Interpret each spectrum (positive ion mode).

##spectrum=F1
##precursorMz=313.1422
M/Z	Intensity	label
149.025	100	C8H5O3+
150.028	11
279.069	10
280.081	5
173.128	5
246.878	4
Result: Tentatively Benzyl butyl phthalate, CCCCOC(=O)c1ccccc1C(=O)OCc1ccccc1 or a related isomer (C19H20O4, [M+H]+). (p = 0.53). RT 6.3 min.
Candidates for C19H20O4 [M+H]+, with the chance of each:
  Benzyl butyl phthalate, CCCCOC(=O)c1ccccc1C(=O)OCc1ccccc1 (0.46)
  not listed (0.54)

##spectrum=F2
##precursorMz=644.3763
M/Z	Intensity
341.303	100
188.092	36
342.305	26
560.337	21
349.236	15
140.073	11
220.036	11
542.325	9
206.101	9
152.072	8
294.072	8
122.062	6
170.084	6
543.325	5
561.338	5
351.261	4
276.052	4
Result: Likely formula C29H58NO12P ([M+H]+, ion C29H59NO12P+). RT 6.2 min.

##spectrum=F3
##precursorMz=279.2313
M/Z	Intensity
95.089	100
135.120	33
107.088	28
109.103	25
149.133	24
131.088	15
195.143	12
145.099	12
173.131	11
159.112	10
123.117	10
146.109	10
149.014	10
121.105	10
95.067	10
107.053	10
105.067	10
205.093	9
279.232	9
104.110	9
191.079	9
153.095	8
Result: Composition C18H31O2+; not identified further. A better scan would help confirm this. Some main peaks are unassigned, so the spectrum may be mixed. RT 6.0 min.

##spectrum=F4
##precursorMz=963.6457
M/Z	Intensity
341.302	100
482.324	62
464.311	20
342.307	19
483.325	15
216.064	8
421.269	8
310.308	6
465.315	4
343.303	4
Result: Composition C46H97N2O14P2+; not identified further. RT 6.4 min.

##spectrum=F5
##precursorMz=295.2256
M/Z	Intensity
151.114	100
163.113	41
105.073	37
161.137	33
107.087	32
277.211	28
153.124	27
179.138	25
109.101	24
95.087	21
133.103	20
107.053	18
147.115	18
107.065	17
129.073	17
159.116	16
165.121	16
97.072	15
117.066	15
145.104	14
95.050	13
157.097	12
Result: Best ion formula, uncertain: C18H31O3+. Some main peaks are unassigned, so the spectrum may be mixed. RT 6.2 min.

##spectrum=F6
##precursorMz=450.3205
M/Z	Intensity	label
414.299	100	C26H40NO3+
339.264	93
201.166	60	C15H21+
321.256	49
357.278	43	C24H37O2+
158.081	31	C7H12NO3+ (piece *C(C)CCC(=O)NCC(=O)O)
175.148	30	C13H19+
215.177	29
149.132	29	C11H17+
340.268	27
147.120	26
177.129	26	C12H17O+
415.298	24
121.103	24	C9H13+
431.243	23
161.133	23	C12H17+
189.163	23	C14H21+
133.102	21	C10H13+
238.145	19	C13H20NO3+
213.164	18	C16H21+
163.110	17
163.144	17
Result: Likely Glycoursodeoxycholic acid, CC(CCC(=O)NCC(=O)O)C1CCC2C3C(O)CC4CC(O)CCC4(C)C3CCC12C (C26H43NO5, [M+H]+). Likely class: Steroids and steroid derivatives. (p = 0.81). RT 5.6 min.
Candidates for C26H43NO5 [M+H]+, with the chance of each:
  Glycoursodeoxycholic acid, CC(CCC(=O)NCC(=O)O)C1CCC2C3C(O)CC4CC(O)CCC4(C)C3CCC12C (0.81)
  glycodeoxycholic acid, CC(CCC(=O)NCC(=O)O)C1CCC2C3CCC4CC(O)CCC4(C)C3CC(O)C12C (0.03)
  not listed (0.16)

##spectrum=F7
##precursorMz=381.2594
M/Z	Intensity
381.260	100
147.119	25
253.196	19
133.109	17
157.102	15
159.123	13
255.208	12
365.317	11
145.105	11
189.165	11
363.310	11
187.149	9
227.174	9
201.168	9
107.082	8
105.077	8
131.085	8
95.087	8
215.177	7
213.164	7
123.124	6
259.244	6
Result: Best ion formula, uncertain: C20H38NaO5+. Another ion of the same compound would help confirm this. RT 5.6 min.

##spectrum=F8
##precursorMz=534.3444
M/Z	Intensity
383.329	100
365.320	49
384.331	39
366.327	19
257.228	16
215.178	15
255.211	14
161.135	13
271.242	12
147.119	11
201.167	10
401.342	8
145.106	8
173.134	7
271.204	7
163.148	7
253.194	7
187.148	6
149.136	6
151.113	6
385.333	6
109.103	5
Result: Composition C27H52NO7S+; not identified further. A better scan would help confirm this. RT 5.4 min.

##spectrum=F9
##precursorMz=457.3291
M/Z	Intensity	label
313.273	100	C19H37O3+
314.274	45
457.325	20
282.281	18
283.278	11
315.279	6
155.011	5
455.315	5
239.233	4
Result: Best ion formula, uncertain: C27H46NaO4+. Likely class: Steroids and steroid derivatives. A better scan would help confirm this. (p = 0.78). RT 5.9 min.
Candidates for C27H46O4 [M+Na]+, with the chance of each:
  3beta,7beta-Dihydroxy-5beta-cholestan-26-oic acid, CC(CCCC(C)C1CCC2C3C(O)CC4CC(O)CCC4(C)C3CCC12C)C(=O)O (0.07)
  CCCC1C(O)C2C3CCC(C(C)CCC(=O)O)C3(C)CCC2C2(C)CCC(O)CC12 (0.03)
  not listed (0.90)

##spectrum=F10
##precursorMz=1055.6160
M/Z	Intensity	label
441.333	100	C27H46NaO3+
442.336	39
459.344	31	C27H48NaO4+
383.329	12	C25H44NaO+
436.380	8
539.302	8
472.305	6
365.324	5
460.345	5
443.335	5
414.301	5
384.332	5
437.379	4
401.341	4
Result: Likely formula C27H48O7S ([2M+Na]+, ion C54H96NaO14S2+). Likely class: Steroids and steroid derivatives. Another ion of the same compound would help confirm this. (p = 0.84). RT 5.5 min.

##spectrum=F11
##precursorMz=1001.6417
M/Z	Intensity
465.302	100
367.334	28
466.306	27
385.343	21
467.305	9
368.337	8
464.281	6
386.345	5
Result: Best ion formula, uncertain: C54H97O12S2+. Likely class: Steroids and steroid derivatives. (p = 0.77). RT 6.1 min.
Candidates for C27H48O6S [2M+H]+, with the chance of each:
  CC(C)C(CCC(C)C1CCC2C3C(O)CC4CC(O)CCC4(C)C3CCC12C)OS(=O)(=O)O (0.10)
  CC(CCCC(C)C1CCC2C3C(O)CC4CC(O)CCC4(C)C3CCC12C)COS(=O)(=O)O (in silico) (0.07)
  not listed (0.83)

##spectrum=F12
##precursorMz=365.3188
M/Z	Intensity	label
365.319	100	precursor
159.119	63
213.165	61	C16H21+
147.117	58	C11H15+
173.133	57	C13H17+
281.226	52	C21H29+
199.149	47	C15H19+
105.072	42
255.213	38	C19H27+
145.103	37	C11H13+
157.106	37
201.163	37	C15H21+
215.182	36	C16H23+
187.152	35
109.102	33	C8H13+
253.194	31
161.133	31	C12H17+
171.116	29
133.102	28	C10H13+
107.087	28	C8H11+
211.149	27	C16H19+
119.089	24
Result: Best ion formula, uncertain: C27H41+. (p = 0.79). RT 5.4 min.

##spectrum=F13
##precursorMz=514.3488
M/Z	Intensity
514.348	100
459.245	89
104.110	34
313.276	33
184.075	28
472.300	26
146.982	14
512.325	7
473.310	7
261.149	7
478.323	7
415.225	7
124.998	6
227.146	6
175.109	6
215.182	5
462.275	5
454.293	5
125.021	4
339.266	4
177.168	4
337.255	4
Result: Best ion formula, uncertain: C24H53NO8P+. Another ion of the same compound would help confirm this. RT 5.9 min.

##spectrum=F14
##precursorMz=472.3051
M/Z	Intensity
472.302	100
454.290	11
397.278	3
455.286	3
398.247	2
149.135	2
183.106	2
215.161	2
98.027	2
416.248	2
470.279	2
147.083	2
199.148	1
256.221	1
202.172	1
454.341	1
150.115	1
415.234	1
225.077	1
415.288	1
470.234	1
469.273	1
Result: Best ion formula, uncertain: C26H43NNaO5+. A better scan would help confirm this. RT 5.6 min.

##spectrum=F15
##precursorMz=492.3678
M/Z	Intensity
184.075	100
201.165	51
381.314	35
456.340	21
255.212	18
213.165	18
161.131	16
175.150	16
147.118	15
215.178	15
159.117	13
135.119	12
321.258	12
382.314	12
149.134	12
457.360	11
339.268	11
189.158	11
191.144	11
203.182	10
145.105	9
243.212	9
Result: Small ions: 149.134 C11H17+, 147.118 C11H15+, 135.119 C10H15+. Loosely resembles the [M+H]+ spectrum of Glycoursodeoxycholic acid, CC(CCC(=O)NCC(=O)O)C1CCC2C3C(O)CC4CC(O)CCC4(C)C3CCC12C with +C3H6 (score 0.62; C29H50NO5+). RT 5.8 min.

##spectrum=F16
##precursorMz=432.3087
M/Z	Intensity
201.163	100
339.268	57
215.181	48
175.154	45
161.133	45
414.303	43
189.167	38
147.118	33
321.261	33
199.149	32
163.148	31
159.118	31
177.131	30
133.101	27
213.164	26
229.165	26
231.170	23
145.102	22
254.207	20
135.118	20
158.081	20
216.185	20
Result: Composition C26H42NO4+; not identified further. RT 5.6 min.

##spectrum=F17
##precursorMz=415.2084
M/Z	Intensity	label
119.087	100	C9H11+
135.081	10	C9H11O+
107.089	10
120.094	9
215.177	6
145.104	5
187.151	5
201.167	4
133.105	4
Result: Composition C24H31O6+; not identified further. A better scan would help confirm this. (p = 0.91). RT 5.4 min.

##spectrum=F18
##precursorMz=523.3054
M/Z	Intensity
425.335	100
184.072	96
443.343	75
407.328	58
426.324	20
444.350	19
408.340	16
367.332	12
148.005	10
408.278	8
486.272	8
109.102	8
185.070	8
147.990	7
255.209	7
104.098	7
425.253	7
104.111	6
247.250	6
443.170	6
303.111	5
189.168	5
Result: Precursor loses HPO3 to 443.343, H3PO4 to 425.335. Small ions: 109.102 C8H13+. RT 6.1 min.

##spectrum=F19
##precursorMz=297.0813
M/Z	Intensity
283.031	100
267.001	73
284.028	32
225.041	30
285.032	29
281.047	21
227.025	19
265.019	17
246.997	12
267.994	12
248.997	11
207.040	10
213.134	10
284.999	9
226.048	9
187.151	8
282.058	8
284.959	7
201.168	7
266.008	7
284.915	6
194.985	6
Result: Reads as siloxane background ion. A better scan would help confirm this. (p = 0.93). RT 5.7 min.

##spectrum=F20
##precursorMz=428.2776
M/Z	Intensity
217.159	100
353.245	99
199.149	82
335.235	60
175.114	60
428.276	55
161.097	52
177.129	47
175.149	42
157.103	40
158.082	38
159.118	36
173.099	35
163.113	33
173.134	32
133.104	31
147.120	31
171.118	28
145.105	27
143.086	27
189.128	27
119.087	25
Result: Small ions: 171.118 C13H15+, 159.118 C12H15+, 143.086 C11H11+. RT 5.3 min.

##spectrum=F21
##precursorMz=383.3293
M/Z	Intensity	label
365.318	100
281.225	40
213.164	40	C16H21+
255.209	36
199.148	35	C15H19+
173.134	35	C13H17+
227.180	34	C17H23+
253.196	30	C19H25+
159.119	30	C12H15+
145.102	29	C11H13+
215.180	25	C16H23+
201.164	24	C15H21+
147.119	23
366.320	21
254.200	20
187.149	18	C14H19+
161.133	18	C12H17+
383.330	18	precursor
185.134	18	C14H17+
133.103	17	C10H13+
239.181	16	C18H23+
171.119	16
Result: Likely formula C27H46O3 ([M+H-2H2O]+, ion C27H43O+). Likely class: Steroids and steroid derivatives. (p = 0.79). RT 5.4 min.
Candidates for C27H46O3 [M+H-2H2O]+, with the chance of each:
  CC(C)=CCCC(C)C1CCC2C3C(O)CC4CC(O)CCC4(C)C3CC(O)C12C (0.11)
  not listed (0.89)

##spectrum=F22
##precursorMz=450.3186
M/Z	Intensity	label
414.304	100	C26H40NO3+
339.266	97
201.167	88	C15H21+
215.180	62	C16H23+
321.253	59
175.151	42
177.130	35	C12H17O+
158.084	35
415.302	34
322.255	31	C23H32N+
189.166	24	C14H21+
211.146	24
133.103	22	C10H13+
135.122	21
202.165	21
147.118	21	C11H15+
340.272	20
161.135	19
229.196	18	C17H25+
213.167	18
229.159	18	C16H21O+
225.168	17
Result: Likely Glycoursodeoxycholic acid, CC(CCC(=O)NCC(=O)O)C1CCC2C3C(O)CC4CC(O)CCC4(C)C3CCC12C (C26H43NO5, [M+H]+). Likely class: Steroids and steroid derivatives. (p = 0.81). RT 6.1 min.
Candidates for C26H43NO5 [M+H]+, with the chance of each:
  Glycoursodeoxycholic acid, CC(CCC(=O)NCC(=O)O)C1CCC2C3C(O)CC4CC(O)CCC4(C)C3CCC12C (0.81)
  glycodeoxycholic acid, CC(CCC(=O)NCC(=O)O)C1CCC2C3CCC4CC(O)CCC4(C)C3CC(O)C12C (0.03)
  not listed (0.16)

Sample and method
Source given for the study: animalia
Instrument: maXis
Preparation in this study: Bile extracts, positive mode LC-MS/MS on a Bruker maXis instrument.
Material: bile
Method: positive mode LC-MS/MS, maXis
Project: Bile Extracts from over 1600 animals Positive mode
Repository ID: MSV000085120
